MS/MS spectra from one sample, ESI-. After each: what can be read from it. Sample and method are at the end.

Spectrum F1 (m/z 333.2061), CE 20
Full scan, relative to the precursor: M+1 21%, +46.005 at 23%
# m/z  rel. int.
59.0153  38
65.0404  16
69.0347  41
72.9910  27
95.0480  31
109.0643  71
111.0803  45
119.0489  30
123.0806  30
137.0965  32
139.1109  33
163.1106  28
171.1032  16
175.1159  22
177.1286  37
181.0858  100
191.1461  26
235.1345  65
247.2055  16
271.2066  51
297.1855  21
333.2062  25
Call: Losses from the precursor: 2 H2O to 297.1855, C3H2O3 to 247.2055. The ion is C20H29O4-. Retention 0.9 min.

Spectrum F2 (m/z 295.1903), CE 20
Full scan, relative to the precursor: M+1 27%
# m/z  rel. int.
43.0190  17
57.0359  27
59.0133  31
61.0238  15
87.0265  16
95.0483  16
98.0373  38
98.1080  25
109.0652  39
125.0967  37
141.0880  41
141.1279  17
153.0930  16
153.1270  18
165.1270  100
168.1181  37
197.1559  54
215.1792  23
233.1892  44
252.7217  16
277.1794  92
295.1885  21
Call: Losses from the precursor: H2O to 277.1794. Tentative composition C17H27O4-. Retention 1.0 min.

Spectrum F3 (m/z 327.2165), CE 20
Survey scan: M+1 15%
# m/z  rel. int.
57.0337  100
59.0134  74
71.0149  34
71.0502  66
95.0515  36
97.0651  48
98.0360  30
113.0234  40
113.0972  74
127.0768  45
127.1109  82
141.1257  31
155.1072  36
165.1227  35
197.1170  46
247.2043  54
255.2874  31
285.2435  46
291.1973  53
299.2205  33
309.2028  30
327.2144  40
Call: Losses from the precursor: CO to 299.2205. Tentative composition C18H31O5-. Retention 1.0 min.

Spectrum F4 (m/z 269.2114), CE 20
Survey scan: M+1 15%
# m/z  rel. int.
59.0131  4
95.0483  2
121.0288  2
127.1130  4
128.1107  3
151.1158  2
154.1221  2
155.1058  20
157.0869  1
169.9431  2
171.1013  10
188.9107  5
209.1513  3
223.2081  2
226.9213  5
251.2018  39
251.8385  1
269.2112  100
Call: Losses from the precursor: H2O to 251.2018. Tentative composition C16H29O3-. This scan alone may not settle the call. (p = 0.86). Retention 1.1 min.

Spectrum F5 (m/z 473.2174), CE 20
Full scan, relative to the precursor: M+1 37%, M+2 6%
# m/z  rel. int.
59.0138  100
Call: Tentative composition C26H33O8-. (p = 0.51). Retention 1.1 min.
Structure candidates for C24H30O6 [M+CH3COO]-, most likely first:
  CC(=O)OCC(=O)C1(O)C(C)CC2C3CCC4=CC(=O)C=CC4(C)C3C(=O)CC21C (24%)
  other (76%)

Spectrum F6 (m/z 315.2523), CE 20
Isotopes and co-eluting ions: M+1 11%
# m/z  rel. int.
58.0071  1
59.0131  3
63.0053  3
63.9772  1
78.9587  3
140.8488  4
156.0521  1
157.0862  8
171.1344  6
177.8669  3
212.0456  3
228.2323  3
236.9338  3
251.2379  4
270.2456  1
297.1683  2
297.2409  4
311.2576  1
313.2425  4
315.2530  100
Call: Losses from the precursor: H2O to 297.2409. By mass alone: 59.0131 C2H3O2-. No formula scored well. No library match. Retention 1.1 min.

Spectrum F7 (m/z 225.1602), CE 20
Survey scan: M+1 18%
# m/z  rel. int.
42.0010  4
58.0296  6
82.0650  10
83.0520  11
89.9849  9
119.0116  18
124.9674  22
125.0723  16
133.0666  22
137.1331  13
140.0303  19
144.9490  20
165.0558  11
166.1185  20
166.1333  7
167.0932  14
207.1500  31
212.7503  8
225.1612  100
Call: Losses from the precursor: H2O to 207.1500. Tentative composition C12H21N2O2-. Retention 1.1 min.

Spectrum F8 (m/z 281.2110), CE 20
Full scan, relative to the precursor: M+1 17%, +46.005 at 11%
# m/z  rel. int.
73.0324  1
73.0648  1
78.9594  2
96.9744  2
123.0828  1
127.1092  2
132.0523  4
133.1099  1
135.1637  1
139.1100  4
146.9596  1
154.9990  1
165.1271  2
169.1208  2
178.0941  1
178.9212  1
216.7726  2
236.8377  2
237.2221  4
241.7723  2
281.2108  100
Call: Losses from the precursor: CO2 to 237.2221. Tentative composition C17H29O3-. This scan alone may not settle the call. Retention 1.1 min.

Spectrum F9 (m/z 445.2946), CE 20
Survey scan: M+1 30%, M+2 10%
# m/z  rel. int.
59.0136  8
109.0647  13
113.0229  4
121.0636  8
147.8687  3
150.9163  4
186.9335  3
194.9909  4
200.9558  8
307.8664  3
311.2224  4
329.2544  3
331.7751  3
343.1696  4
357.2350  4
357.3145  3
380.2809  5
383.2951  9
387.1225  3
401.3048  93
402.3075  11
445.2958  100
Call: Losses from the precursor: CO2 to 401.3048. Ion C27H41O5-, likely [M-H]- of C27H42O5; structure open. (p = 0.83). Retention 1.2 min.

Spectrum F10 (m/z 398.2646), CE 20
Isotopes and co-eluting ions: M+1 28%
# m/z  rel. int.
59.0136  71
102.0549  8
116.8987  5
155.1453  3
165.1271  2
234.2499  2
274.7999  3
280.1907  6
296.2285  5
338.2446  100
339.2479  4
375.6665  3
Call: Losses from the precursor: C2H4O2 to 338.2446. Main product ions: 338.2446 C18H32N3O3-, 280.1907 C16H26NO3-, 102.0549 C4H8NO2-, 59.0136 C2H3O2-. Tentative composition C20H36N3O5-. (p = 0.57). Retention 1.2 min.

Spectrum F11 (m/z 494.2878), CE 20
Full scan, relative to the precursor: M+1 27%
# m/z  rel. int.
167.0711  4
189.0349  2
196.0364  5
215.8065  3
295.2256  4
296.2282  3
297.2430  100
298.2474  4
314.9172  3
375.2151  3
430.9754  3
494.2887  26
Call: Ion C23H45NO8P-, likely [M-H]- of C23H46NO8P; structure open. Class: Glycerophospholipids. (p = 0.75). Retention 1.2 min.

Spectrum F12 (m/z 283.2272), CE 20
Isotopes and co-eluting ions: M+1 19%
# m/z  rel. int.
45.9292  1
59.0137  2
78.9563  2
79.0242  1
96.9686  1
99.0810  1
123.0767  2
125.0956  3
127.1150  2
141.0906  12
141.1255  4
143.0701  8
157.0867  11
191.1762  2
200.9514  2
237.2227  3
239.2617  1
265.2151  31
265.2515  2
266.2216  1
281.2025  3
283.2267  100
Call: Tentative composition C17H31O3-. This scan alone may not settle the call. Retention 1.2 min.

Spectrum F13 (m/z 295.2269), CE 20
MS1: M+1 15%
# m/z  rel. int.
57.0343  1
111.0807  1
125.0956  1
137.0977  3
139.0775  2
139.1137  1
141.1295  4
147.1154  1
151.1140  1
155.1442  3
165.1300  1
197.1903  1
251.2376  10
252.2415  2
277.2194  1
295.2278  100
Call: Losses from the precursor: CO2 to 251.2376. The ion is C18H31O3-. This scan alone may not settle the call. (p = 0.97). Retention 1.3 min.

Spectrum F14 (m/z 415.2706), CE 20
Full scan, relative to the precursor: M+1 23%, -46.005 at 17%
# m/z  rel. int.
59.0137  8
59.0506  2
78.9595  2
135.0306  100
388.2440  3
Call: By mass alone: 59.0137 C2H3O2-. Tentative formulas, best first: C23H35N4O3- (score 0.33, explains 45%). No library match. Retention 1.5 min.

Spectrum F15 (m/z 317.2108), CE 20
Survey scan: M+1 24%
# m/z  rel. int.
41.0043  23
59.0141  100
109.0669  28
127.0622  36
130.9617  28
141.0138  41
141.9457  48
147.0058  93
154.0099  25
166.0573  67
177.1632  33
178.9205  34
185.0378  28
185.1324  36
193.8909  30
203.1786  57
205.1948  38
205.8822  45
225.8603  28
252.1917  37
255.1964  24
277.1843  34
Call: Tentative composition C18H30NaO3-. This ion alone may not settle the call. Some main peaks are unassigned, so the spectrum may be mixed. Retention 1.5 min.

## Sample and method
Source given for the study: Mesocricetus auratus
MS platform: Agilent 6545 QTOF
Study design: Untargeted lipidomics of Syrian hamster brain across hibernation stages: torpor, arousal and euthermic control. The study uses iterative MS/MS to annotate brain lipids and re-identify a methylated lysophosphatidic acid that increases in torpor.
Sample metadata: chromatography: Reversed phase; Agilent InfinityLab Poroshell 120 EC-C18 (100 x 3mm,2.7um); material: Brain
Title: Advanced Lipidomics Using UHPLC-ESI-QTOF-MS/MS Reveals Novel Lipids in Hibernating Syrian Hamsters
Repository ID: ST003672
